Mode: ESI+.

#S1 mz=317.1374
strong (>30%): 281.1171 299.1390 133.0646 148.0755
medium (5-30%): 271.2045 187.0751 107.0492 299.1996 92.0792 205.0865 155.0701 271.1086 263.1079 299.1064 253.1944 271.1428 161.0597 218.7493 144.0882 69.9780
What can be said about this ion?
Ion formula probably C18H21O5+. Confidence 0.75. tR 10.8 min.
Fragment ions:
  107.0492 = C7H7O+
  133.0646 = C9H9O+
  155.0701 = C8H11O3+
  161.0597 = C10H9O2+
  187.0751 = C12H11O2+
  205.0865 = C12H13O3+
  281.1171 = C18H17O3+ loss of 2 H2O

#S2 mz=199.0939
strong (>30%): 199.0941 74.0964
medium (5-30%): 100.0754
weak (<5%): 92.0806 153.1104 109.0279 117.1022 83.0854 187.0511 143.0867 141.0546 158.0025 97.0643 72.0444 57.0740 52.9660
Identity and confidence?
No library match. No formula scored well. tR 10.8 min.

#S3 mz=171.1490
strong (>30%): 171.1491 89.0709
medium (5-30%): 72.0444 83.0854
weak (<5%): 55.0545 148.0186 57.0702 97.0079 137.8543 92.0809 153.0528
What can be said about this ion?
Ion C9H19N2O+, likely [M+H]+ of C9H18N2O; structure open. Confidence 0.90. tR 10.8 min.
Fragment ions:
  72.0444 = C3H6NO+ loss of C6H13N
  83.0854 = C6H11+ loss of C3H8N2O
  89.0709 = C3H9N2O+ loss of C6H10
  171.1491 = precursor
Candidates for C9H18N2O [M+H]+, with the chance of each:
  3-Cyclohexyl-1,1-dimethylurea, CN(C)C(=O)NC1CCCCC1 28%
  something else 72%

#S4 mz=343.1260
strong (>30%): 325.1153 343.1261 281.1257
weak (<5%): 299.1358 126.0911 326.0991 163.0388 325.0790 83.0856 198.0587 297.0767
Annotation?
Ion formula probably C16H20N2NaO5+. This ion alone may not settle the call. Confidence 0.73. tR 10.8 min.
Fragment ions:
  126.0911 = C7H12NO+
  281.1257 = C15H18N2NaO2+ loss of CH2O3
  299.1358 = C15H20N2NaO3+ loss of CO2
  325.1153 = C16H18N2NaO4+ loss of H2O
  343.1261 = precursor

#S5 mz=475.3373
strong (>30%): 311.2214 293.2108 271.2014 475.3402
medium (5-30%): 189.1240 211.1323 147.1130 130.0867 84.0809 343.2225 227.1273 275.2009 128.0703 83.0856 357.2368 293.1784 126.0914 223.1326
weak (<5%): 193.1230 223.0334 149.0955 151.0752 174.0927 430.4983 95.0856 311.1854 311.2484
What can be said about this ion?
Ion formula probably C24H47N2O7+. Confidence 0.59. tR 10.8 min.
Fragment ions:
  83.0856 = C6H11+
  84.0809 = C5H10N+
  126.0914 = C7H12NO+
  128.0703 = C6H10NO2+
  130.0867 = C6H12NO2+
  147.1130 = C6H15N2O2+
  149.0955 = C10H13O+
  151.0752 = C9H11O2+
  189.1240 = C8H17N2O3+
  193.1230 = C12H17O2+
  211.1323 = C12H19O3+
  223.1326 = C13H19O3+
  227.1273 = C12H19O4+
  271.2014 = C14H27N2O3+
  311.2214 = C18H31O4+
  343.2225 = C17H31N2O5+
  475.3402 = precursor

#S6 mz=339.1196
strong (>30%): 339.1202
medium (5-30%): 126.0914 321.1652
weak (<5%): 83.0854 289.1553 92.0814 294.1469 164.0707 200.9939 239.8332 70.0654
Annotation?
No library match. No formula scored well. Small ions: 126.0914 C7H12NO+, 83.0854 C6H11+, 70.0654 C4H8N+. Commonly read as 70.0654 (proline immonium), though other structures fit. tR 10.8 min.

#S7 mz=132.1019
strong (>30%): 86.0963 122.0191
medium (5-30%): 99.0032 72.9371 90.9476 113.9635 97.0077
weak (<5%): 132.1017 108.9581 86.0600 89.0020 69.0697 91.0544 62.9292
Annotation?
Ion C6H14NO2+, likely [M+H]+ of C6H13NO2; structure open. Much of the strong signal is not assigned to this ion. tR 10.8 min.

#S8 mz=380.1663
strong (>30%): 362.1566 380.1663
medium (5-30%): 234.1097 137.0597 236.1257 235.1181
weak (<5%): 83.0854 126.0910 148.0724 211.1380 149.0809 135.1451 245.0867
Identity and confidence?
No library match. Candidate ion formulas, none certain: C17H27NNaO7+, score 0.54; C14H26N3O9+, score 0.43. Top candidate: [M+Na]+ of C17H27NO7. If C17H27NNaO7+: assigned ions: 362.1566 C17H25NNaO6+, 236.1257 C11H19NNaO3+, 235.1181 C10H19O6+, 234.1097 C11H17NNaO3+, 148.0724 C7H11NNaO+, 137.0597 C8H9O2+, 126.0910 C7H12NO+, 83.0854 C6H11+. Precursor loses H2O to 362.1566, C6H10O4 to 234.1097. tR 10.8 min.

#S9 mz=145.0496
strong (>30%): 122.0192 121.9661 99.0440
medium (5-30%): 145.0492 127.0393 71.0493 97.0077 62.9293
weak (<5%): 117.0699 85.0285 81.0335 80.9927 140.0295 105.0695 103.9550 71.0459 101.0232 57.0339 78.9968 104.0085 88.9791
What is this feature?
The ion is C6H9O4+. Much of the strong signal is not assigned to this ion. tR 10.9 min.

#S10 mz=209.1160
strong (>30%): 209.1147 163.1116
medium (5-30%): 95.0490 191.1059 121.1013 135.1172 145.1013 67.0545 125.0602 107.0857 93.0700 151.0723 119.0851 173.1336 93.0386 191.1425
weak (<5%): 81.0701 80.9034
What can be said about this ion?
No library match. No formula scored well. Precursor loses H2O to 191.1059, CH2O2 to 163.1116. Small ions: 163.1116 C11H15O+, 145.1013 C11H13+, 135.1172 C10H15+, 125.0602 C7H9O2+, 121.1013 C9H13+, 119.0851 C9H11+, 107.0857 C8H11+, 95.0490 C6H7O+, 93.0700 C7H9+, 81.0701 C6H9+, 67.0545 C5H7+. tR 10.9 min.

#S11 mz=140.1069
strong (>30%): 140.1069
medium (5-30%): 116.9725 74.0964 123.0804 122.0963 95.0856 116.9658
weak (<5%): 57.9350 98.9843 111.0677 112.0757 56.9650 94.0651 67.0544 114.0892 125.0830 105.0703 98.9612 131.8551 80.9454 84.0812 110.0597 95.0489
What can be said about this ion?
Ion C8H14NO+, likely [M+H]+ of C8H13NO; structure open. tR 10.9 min.

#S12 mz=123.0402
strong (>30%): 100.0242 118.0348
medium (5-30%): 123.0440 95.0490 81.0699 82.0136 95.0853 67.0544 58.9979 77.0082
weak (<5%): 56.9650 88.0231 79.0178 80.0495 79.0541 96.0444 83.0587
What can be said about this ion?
Likely magnesium adduct ion: MgC4H7N2O+. Confidence 0.92. tR 10.9 min.

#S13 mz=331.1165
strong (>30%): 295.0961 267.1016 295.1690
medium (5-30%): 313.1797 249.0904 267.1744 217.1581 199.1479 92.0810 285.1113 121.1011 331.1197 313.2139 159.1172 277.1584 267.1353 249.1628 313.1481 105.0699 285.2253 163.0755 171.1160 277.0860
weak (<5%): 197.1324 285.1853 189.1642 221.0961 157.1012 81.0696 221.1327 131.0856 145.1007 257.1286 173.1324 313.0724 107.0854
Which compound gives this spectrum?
Ion formula probably C18H19O6+. Confidence 0.55. tR 11.0 min.
Fragment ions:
  81.0696 = C6H9+
  105.0699 = C8H9+
  107.0854 = C8H11+
  121.1011 = C9H13+
  131.0856 = C10H11+
  145.1007 = C11H13+
  157.1012 = C12H13+
  159.1172 = C12H15+
  163.0755 = C10H11O2+
  171.1160 = C13H15+
  197.1324 = C15H17+
  199.1479 = C15H19+
  221.0961 = C16H13O+
  249.0904 = C17H13O2+ loss of CH6O4
  267.1016 = C17H15O3+ loss of CH2O2 + H2O
  277.0860 = C18H13O3+ loss of 3 H2O
  285.1113 = C17H17O4+ loss of CH2O2
  295.0961 = C18H15O4+ loss of 2 H2O
  331.1197 = precursor

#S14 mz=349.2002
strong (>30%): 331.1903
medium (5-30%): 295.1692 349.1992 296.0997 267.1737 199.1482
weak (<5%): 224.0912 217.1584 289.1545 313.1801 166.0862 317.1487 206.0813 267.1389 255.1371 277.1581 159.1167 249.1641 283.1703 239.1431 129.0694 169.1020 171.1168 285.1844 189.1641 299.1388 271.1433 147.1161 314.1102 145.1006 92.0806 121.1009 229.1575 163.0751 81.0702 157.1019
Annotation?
Ion C20H29O5+, likely [M+H]+ of C20H28O5; structure open. A better scan would help confirm this. Confidence 0.73. tR 11.0 min.
Fragment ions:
  199.1482 = C15H19+
  217.1584 = C15H21O+
  267.1737 = C19H23O+ loss of CH6O4
  295.1692 = C20H23O2+ loss of 3 H2O
  331.1903 = C20H27O4+ loss of H2O
  349.1992 = precursor
Candidates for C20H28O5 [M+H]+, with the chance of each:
  C=C1C(=O)C23C(O)CC4C(C)(C)CCCC4(CO)C2C(=O)CC1C3O 13%
  something else 87%

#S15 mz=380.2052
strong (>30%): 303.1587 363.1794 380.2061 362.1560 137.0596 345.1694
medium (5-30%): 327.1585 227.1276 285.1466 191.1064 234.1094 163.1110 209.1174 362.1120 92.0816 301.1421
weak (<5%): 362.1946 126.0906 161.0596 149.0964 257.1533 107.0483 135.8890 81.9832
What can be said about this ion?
Ion C20H30NO6+, likely [M+NH4]+ of C20H26O6; structure open. Confidence 0.86. tR 11.0 min.
Fragment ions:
  137.0596 = C8H9O2+
  149.0964 = C10H13O+
  161.0596 = C10H9O2+
  163.1110 = C11H15O+
  191.1064 = C12H15O2+
  209.1174 = C12H17O3+
  227.1276 = C12H19O4+
  257.1533 = C17H21O2+
  303.1587 = C18H23O4+ loss of C2H7NO2
  327.1585 = C20H23O4+ loss of 2 H2O + NH3
  345.1694 = C20H25O5+ loss of H2O + NH3
  363.1794 = C20H27O6+ loss of NH3
  380.2061 = precursor

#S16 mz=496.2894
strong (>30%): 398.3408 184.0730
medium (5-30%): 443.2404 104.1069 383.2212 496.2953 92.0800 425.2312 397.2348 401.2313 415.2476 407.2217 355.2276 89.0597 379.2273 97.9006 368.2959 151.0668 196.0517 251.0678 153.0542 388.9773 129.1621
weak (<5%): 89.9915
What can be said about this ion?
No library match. No formula scored well. Small ions: 153.0542 C8H9O3+, 104.1069 C5H14NO+, 89.0597 C4H9O2+. Commonly read as 104.1069 (choline), though other structures fit. tR 11.0 min.

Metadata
Source: Homo sapiens
Treatment: vegan diet
Extract: wet
Method: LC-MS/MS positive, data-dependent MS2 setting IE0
Material: stool
Title: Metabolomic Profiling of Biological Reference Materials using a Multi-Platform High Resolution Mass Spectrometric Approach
Tags: Metabolomics, Biofluid
